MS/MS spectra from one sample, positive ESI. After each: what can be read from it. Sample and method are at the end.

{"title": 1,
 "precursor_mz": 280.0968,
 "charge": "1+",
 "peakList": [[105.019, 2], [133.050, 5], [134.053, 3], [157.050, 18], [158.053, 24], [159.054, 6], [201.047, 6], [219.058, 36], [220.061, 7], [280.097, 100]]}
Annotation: Tentative composition C18H16OP+. The selected precursor is its M+1 isotope peak. Observed at 511 s.

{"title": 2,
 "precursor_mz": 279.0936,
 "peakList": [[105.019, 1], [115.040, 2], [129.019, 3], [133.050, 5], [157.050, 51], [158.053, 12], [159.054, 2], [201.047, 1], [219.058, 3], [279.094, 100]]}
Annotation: Tentative composition C18H16OP+. Observed at 526 s.

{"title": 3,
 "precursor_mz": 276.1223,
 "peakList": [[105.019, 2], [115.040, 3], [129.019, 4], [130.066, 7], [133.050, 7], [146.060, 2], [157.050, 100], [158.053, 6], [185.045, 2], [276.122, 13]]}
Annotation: Tentative composition C13H19NNaO4+. Confidence 0.63. Observed at 529 s.
Fragment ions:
  m/z 276.122 precursor
  m/z 130.066 C9H8N+ (C4H11NaO4 lost)

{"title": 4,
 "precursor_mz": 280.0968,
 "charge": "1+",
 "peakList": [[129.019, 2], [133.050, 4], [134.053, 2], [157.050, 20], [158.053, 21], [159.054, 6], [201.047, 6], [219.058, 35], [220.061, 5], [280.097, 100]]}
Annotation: Not annotated. Observed at 534 s.

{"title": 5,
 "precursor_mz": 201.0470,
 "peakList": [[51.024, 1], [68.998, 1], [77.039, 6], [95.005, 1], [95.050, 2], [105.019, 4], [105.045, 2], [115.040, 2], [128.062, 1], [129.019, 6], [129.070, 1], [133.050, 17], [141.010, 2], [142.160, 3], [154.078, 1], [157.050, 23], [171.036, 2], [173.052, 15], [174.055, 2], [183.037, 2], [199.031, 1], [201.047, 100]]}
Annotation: Tentative composition C12H10OP+. A better scan would help confirm this. Observed at 539 s.

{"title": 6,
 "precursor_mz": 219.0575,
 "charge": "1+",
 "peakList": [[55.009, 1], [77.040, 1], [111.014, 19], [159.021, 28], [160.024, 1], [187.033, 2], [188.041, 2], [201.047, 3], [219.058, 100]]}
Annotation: Tentative composition C12H12O2P+. Observed at 540 s.

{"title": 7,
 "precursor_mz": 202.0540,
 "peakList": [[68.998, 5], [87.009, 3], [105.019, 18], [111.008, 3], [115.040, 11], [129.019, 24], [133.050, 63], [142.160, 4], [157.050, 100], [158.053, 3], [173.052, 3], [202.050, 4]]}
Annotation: Small ions: 115.040 C5H7O3+. Observed at 542 s.

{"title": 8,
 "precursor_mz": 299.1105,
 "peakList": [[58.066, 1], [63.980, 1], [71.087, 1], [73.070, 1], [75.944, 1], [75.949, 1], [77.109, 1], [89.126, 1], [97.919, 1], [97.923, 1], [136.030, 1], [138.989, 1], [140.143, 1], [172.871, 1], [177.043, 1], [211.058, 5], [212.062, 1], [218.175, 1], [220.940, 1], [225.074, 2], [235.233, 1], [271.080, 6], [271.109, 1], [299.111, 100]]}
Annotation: [M+Na]+ of C12H20O7, probably Triethyl citrate, CCOC(=O)CC(O)(CC(=O)OCC)C(=O)OCC. Likely class: Carboxylic acids and derivatives. Confidence 0.88. Observed at 546 s.
Fragment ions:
  m/z 299.111 precursor
  m/z 271.080 C10H16NaO7+ (C2H4 lost)
  m/z 225.074 C9H14NaO5+ (C3H6O2 lost)
  m/z 211.058 C8H12NaO5+ (C4H8O2 lost)
  m/z 138.989 C2H3O7+ (C10H17Na lost)
  m/z 71.087 C5H11+
Candidates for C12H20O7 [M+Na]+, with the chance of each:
  Triethyl citrate, CCOC(=O)CC(O)(CC(=O)OCC)C(=O)OCC 88%
  not listed 12%

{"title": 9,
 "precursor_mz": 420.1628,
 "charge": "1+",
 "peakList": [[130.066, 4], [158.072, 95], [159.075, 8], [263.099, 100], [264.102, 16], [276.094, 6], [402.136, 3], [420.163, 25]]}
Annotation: Small ions: 158.072 C9H8N3+. Tentative formulas, best first: C20H27ClN5OS+ (score 0.13, explains 87%). Observed at 550 s.

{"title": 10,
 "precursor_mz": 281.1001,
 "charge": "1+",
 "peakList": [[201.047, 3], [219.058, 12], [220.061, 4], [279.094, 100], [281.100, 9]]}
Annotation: Tentative composition C12H18NaO6+. This ion alone may not settle the call. Much of the strong signal is not assigned to this ion. Observed at 551 s.

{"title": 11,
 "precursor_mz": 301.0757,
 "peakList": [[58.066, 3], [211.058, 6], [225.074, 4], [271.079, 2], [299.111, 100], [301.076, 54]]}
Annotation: Tentative composition C18H15NaOP+. This ion alone may not settle the call. Much of the strong signal is not assigned to this ion. Observed at 559 s.

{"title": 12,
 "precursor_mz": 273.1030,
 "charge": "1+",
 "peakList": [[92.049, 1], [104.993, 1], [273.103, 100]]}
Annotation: Ion formula C18H13N2O+; adduct and structure open. A better scan would help confirm this. Observed at 560 s.

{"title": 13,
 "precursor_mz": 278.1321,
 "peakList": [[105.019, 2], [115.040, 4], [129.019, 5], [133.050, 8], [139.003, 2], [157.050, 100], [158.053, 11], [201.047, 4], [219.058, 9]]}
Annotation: [M+H]+ of C12H20O7, probably Triethyl citrate, CCOC(=O)CC(O)(CC(=O)OCC)C(=O)OCC. Likely class: Carboxylic acids and derivatives. The selected precursor is its M+1 isotope peak. Confidence 0.86. Observed at 566 s.

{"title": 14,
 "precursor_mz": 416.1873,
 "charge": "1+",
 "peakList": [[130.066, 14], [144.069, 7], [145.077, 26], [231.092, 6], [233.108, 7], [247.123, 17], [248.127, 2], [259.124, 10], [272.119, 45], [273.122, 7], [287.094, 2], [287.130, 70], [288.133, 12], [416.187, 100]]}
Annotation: Small ions: 145.077 C9H9N2+, 130.066 C9H8N+. Possible markers: 130.066 (indole methylene). Observed at 566 s.

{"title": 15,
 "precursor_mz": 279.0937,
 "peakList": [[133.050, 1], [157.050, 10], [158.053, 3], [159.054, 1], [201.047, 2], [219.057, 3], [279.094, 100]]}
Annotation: Tentative composition C18H16OP+. Observed at 572 s.

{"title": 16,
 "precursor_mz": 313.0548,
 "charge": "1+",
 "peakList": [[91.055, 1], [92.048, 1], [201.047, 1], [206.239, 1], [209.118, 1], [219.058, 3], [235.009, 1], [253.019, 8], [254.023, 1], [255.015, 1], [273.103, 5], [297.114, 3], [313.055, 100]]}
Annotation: Tentative composition C18H15ClOP+. Observed at 572 s.

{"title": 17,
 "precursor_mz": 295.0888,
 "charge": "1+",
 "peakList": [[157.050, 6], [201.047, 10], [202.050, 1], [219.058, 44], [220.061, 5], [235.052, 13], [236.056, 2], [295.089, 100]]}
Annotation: [M+H]+ of C18H15O2P, probably O=P(Oc1ccccc1)(c1ccccc1)c1ccccc1. Likely class: Benzene and substituted derivatives. Confidence 0.74. Observed at 574 s.
Fragment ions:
  m/z 295.089 precursor
  m/z 219.058 C12H12O2P+ (C6H4 lost)
Candidates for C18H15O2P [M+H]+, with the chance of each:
  O=P(Oc1ccccc1)(c1ccccc1)c1ccccc1 74%
  not listed 26%

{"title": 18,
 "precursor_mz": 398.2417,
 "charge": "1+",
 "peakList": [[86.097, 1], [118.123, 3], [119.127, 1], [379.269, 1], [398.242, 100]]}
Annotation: [M+Na]+ of C21H33N3O3; best candidate, uncertain: CC(C)(C)C(=O)Nc1cc(NC(=O)C(C)(C)C)cc(NC(=O)C(C)(C)C)c1. This ion alone may not settle the call. Confidence 0.69. Observed at 574 s.
Fragment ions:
  m/z 398.242 precursor
  m/z 118.123 C6H16NO+
  m/z 86.097 C5H12N+

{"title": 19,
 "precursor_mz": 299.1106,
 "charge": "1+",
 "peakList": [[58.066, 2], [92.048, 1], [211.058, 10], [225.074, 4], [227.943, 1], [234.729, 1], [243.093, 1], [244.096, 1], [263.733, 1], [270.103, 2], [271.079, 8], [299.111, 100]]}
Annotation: [M+Na]+ of C12H20O7, probably Triethyl citrate, CCOC(=O)CC(O)(CC(=O)OCC)C(=O)OCC. Likely class: Carboxylic acids and derivatives. Confidence 0.89. Observed at 578 s.
Fragment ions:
  m/z 299.111 precursor
  m/z 271.079 C10H16NaO7+ (C2H4 lost)
  m/z 225.074 C9H14NaO5+ (C3H6O2 lost)
  m/z 211.058 C8H12NaO5+ (C4H8O2 lost)
Candidates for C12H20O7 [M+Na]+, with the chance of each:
  Triethyl citrate, CCOC(=O)CC(O)(CC(=O)OCC)C(=O)OCC 89%
  not listed 11%

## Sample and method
Organism: Homo sapiens
Mass spectrometer: Q Exactive
Study design: Human cell lines (HCT116, HEK293, MCF7, HepG2) were treated with the short-chain fatty acids acetate, propionate or butyrate, against untreated controls, to study effects on histone acetylation and SCFA metabolism. Metabolomics with 13C-labelled SCFAs and siRNA knockdowns of ACLY, ACSS2 and PCC were also run.
Sample metadata: material: cultured cells
Study: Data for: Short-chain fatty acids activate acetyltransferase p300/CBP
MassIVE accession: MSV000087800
